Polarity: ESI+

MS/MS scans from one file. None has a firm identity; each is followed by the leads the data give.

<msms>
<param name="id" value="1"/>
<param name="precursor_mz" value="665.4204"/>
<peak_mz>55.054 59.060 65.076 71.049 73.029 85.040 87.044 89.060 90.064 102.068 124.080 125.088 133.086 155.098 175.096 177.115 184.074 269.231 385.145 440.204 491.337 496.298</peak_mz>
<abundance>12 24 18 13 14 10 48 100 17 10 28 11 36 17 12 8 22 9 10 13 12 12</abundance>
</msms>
Fragments with one fitting formula: 133.086 C6H13O3+, 89.060 C4H9O2+, 87.044 C4H7O2+, 85.040 C3H5N2O+, 73.029 C3H5O2+, 71.049 C4H7O+, 59.060 C2H7N2+, 55.054 C4H7+. Commonly read as 133.086 (polyethylene glycol unit), 89.060 (polyethylene glycol unit), though other structures fit. No formula scored well. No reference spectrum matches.

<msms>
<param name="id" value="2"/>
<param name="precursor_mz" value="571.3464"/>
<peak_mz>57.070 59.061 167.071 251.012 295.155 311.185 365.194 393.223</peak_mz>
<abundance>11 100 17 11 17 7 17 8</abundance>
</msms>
Fragments with one fitting formula: 59.061 C2H7N2+, 57.070 C4H9+. No formula scored well. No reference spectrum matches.

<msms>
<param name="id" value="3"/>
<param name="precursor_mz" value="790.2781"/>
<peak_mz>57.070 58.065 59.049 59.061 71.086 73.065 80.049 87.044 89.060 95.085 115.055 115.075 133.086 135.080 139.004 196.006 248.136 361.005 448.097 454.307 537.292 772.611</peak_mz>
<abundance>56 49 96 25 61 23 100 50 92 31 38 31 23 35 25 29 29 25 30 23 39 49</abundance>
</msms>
Ion formula probably C34H48NO20+. Estimated probability 0.59.

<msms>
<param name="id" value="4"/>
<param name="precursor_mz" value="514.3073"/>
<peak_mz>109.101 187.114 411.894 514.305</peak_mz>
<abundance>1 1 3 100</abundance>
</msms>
Ion formula probably C32H40N3O3+.

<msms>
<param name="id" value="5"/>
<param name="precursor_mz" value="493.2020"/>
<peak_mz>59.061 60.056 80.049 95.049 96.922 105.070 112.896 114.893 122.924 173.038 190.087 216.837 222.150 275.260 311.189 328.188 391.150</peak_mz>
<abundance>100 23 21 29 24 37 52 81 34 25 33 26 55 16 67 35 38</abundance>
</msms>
Fragments with one fitting formula: 105.070 C8H9+, 95.049 C6H7O+, 80.049 C5H6N+, 59.061 C2H7N2+. No formula scored well. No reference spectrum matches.

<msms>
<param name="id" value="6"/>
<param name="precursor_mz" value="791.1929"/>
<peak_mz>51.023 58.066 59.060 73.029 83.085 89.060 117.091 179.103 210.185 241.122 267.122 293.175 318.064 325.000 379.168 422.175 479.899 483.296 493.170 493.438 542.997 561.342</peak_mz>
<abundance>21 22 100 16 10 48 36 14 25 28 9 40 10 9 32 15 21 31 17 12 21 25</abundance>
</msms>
Fragments with one fitting formula: 89.060 C4H9O2+, 83.085 C6H11+, 73.029 C3H5O2+, 59.060 C2H7N2+, 58.066 C3H8N+, 51.023 C4H3+. Commonly read as 89.060 (polyethylene glycol unit), though other structures fit. No formula scored well. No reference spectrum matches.

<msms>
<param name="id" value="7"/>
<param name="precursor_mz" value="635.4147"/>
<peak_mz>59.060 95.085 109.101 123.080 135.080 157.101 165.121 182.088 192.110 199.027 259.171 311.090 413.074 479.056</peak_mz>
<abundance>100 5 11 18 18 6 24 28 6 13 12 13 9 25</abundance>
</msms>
Fragments with one fitting formula: 157.101 C12H13+, 135.080 C9H11O+, 123.080 C8H11O+, 109.101 C8H13+, 59.060 C2H7N2+. No formula scored well. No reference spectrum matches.

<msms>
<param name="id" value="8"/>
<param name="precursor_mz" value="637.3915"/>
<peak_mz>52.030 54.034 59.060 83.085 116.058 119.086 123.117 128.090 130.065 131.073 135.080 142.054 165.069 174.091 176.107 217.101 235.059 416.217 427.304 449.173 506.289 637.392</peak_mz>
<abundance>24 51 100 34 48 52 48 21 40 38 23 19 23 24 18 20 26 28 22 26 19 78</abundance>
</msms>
Fragments with one fitting formula: 135.080 C9H11O+, 130.065 C9H8N+, 123.117 C9H15+, 119.086 C9H11+, 83.085 C6H11+, 59.060 C2H7N2+, 54.034 C3H4N+. Commonly read as 130.065 (indole methylene), though other structures fit. Candidate ion formulas, none certain: C30H57N2O12+ (score 0.15, explains 88%). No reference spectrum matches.

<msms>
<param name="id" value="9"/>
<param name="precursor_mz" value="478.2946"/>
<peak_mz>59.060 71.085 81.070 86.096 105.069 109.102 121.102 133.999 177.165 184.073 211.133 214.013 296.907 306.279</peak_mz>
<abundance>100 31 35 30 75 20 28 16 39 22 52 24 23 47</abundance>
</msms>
Fragments with one fitting formula: 121.102 C9H13+, 109.102 C8H13+, 105.069 C8H9+, 86.096 C5H12N+, 81.070 C6H9+, 71.085 C5H11+, 59.060 C2H7N2+. No formula scored well. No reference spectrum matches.

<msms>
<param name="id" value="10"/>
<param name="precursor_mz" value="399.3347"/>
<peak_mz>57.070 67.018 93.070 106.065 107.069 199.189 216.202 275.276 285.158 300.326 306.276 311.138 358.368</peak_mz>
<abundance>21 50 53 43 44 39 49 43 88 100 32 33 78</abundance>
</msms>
Fragments with one fitting formula: 106.065 C7H8N+, 93.070 C7H9+, 67.018 C4H3O+, 57.070 C4H9+. No formula scored well. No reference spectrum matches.

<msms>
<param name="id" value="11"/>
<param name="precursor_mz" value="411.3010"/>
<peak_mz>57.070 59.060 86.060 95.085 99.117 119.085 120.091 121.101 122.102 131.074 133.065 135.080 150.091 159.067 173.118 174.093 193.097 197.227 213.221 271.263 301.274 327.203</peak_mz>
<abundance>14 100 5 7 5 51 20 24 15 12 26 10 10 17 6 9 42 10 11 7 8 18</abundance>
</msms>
Fragments with one fitting formula: 173.118 C9H17O3+, 150.091 C9H12NO+, 135.080 C9H11O+, 121.101 C9H13+, 119.085 C9H11+, 95.085 C7H11+, 59.060 C2H7N2+, 57.070 C4H9+. Candidate ion formulas, none certain: C26H39N2O2+ (score 0.34, explains 75%). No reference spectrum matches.

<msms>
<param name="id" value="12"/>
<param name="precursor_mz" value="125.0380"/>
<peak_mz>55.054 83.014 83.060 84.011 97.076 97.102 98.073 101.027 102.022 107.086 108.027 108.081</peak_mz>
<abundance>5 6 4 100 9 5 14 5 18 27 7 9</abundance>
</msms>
No formula scored well. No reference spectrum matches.

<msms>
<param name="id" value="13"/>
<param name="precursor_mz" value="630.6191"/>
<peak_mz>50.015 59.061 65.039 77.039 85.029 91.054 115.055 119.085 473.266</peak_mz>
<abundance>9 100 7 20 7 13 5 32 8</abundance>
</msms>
Fragments with one fitting formula: 119.085 C9H11+, 91.054 C7H7+, 85.029 C4H5O2+, 77.039 C6H5+, 65.039 C5H5+, 59.061 C2H7N2+. No formula scored well. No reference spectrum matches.

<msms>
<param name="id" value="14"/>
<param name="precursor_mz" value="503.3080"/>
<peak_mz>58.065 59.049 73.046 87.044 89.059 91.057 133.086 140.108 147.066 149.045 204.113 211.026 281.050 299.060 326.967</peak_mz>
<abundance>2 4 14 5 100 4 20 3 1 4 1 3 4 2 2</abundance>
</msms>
[M+H]+ of C22H46O12, probably undecaethylene glycol, OCCOCCOCCOCCOCCOCCOCCOCCOCCOCCOCCO. Class: Organooxygen compounds. Estimated probability 0.83.
Chance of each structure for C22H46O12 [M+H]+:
undecaethylene glycol, OCCOCCOCCOCCOCCOCCOCCOCCOCCOCCOCCO (0.83)
none of these (0.17)

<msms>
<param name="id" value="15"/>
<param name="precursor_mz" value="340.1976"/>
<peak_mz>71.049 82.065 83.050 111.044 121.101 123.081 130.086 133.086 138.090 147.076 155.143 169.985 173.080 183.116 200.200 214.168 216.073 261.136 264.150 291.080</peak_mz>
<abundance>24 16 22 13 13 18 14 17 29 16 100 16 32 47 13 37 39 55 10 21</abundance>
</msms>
Fragments with one fitting formula: 147.076 C5H11N2O3+, 133.086 C6H13O3+, 130.086 C6H12NO2+, 123.081 C8H11O+, 121.101 C9H13+, 111.044 C6H7O2+, 82.065 C5H8N+, 71.049 C4H7O+. Commonly read as 133.086 (polyethylene glycol unit), though other structures fit. No formula scored well. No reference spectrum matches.

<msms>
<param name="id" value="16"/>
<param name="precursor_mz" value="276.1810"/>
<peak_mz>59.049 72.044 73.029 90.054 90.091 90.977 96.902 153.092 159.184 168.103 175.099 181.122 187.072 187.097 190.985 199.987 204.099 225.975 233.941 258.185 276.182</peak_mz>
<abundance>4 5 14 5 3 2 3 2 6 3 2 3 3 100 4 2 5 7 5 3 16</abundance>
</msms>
Fragments with one fitting formula: 73.029 C3H5O2+. Candidate ion formulas, none certain: C13H26NO5+ (score 0.63, explains 57%). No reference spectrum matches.

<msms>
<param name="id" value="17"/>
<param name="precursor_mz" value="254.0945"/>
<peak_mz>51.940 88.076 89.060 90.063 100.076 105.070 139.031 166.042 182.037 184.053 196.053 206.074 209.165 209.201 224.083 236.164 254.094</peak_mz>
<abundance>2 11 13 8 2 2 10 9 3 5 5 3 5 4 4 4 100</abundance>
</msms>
Precursor loses CH2O to 224.083. Fragments with one fitting formula: 105.070 C8H9+, 89.060 C4H9O2+, 88.076 C4H10NO+. Commonly read as 89.060 (polyethylene glycol unit), though other structures fit. Candidate ion formulas, none certain: C13H17ClNO2+ (score 0.59, explains 63%). If right, neutral C13H16ClNO2, [M+H]+. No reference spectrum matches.

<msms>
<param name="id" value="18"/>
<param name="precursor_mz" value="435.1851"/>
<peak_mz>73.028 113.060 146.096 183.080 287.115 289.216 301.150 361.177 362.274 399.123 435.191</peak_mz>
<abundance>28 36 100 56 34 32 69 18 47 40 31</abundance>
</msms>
Fragments with one fitting formula: 146.096 C10H12N+, 113.060 C6H9O2+, 73.028 C3H5O2+. No formula scored well. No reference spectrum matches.

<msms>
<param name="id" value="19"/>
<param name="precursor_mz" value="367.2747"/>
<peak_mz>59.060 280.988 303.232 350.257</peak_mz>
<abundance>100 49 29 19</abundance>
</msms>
Ion formula probably C24H35N2O+. Class: Steroids and steroid derivatives. Estimated probability 0.76.

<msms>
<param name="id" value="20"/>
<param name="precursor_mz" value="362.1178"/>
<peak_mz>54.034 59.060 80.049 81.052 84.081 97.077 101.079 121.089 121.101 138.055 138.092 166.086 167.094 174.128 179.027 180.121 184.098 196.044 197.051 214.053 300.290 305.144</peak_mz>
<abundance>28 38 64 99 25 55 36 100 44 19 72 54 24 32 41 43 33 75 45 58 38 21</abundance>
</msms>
[M+H]+ of C17H19N3O4S; best candidate, uncertain: 5-hydroxyomeprazole, COc1ccc2nc([S+]([O-])Cc3ncc(CO)c(OC)c3C)[nH]c2c1. Estimated probability 0.58.
Chance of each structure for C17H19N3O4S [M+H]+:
5-hydroxyomeprazole, COc1ccc2nc([S+]([O-])Cc3ncc(CO)c(OC)c3C)[nH]c2c1 (0.58)
COc1ccc2nc([S+]([O-])Cc3c(C)c(OC)c(C)c[n+]3[O-])[nH]c2c1 (0.08)
none of these (0.34)

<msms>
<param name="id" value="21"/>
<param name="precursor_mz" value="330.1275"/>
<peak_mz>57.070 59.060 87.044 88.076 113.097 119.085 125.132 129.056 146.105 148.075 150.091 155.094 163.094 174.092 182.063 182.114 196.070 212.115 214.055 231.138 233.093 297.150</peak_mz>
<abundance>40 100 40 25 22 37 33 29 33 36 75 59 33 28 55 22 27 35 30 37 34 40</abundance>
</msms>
[M+H]+ of C17H19N3O2S; best candidate, uncertain: Ufiprazole, COc1ccc2nc(SCc3ncc(C)c(OC)c3C)[nH]c2c1. Estimated probability 0.58.
Chance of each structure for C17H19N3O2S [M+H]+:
Ufiprazole, COc1ccc2nc(SCc3ncc(C)c(OC)c3C)[nH]c2c1 (0.58)
COc1c(C)cnc(CSc2nc3ccc(O)cc3n2C)c1C (in silico) (0.04)
COc1c(C)cnc(CSc2nc3cc(O)ccc3n2C)c1C (in silico) (0.03)
none of these (0.35)

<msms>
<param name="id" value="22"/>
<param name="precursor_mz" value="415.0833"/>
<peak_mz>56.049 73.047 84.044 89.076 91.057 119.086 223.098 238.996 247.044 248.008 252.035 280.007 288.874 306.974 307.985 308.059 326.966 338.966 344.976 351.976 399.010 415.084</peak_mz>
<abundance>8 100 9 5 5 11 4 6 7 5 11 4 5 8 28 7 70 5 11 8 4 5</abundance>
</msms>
Fragments with one fitting formula: 119.086 C9H11+, 84.044 C4H6NO+, 56.049 C3H6N+. No formula scored well. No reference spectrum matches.
